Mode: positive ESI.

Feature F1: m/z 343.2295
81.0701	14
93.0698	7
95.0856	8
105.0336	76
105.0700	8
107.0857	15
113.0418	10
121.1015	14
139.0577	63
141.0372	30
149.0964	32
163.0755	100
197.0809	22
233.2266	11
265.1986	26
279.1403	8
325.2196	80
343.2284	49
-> Precursor loses H2O to 325.2196. Small ions: 121.1015 C9H13+, 107.0857 C8H11+, 105.0700 C8H9+, 95.0856 C7H11+, 93.0698 C7H9+, 81.0701 C6H9+. Ranked ion formulas (unconfirmed): C19H35O3S+, score 0.48. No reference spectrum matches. RT 5.2 min.

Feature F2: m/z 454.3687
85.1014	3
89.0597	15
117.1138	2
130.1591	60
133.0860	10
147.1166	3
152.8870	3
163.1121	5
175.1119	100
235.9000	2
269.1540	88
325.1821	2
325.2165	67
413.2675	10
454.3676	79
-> Small ions: 133.0860 C6H13O3+, 130.1591 C8H20N+, 89.0597 C4H9O2+. Possible markers: 89.0597 (polyethylene glycol unit). Formula: undetermined. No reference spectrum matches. RT 5.3 min.

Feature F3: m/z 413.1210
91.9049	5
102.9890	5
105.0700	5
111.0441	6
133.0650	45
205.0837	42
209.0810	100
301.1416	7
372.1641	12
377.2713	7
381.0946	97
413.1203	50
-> Best ion formula, uncertain: C20H22NaO8+. (p = 0.77). RT 5.0 min.
Fragment ions: m/z 413.1203 C20H22NaO8+ (precursor); m/z 381.0946 C19H18NaO7+ (CH4O lost); m/z 209.0810 C11H13O4+; m/z 205.0837 C10H14NaO3+; m/z 133.0650 C9H9O+; m/z 111.0441 C6H7O2+; m/z 105.0700 C8H9+

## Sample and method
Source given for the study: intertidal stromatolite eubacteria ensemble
Instrument: Q Exactive
Preparation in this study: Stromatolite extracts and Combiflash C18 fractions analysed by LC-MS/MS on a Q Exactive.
Study design: Stromatolite samples from an intertidal pool were profiled by LC-MS/MS for natural products. Four subsamples (flags) were extracted, and one bulk extract was separated into C18 flash chromatography fractions.
Sample: setting: intertidal pool
Title: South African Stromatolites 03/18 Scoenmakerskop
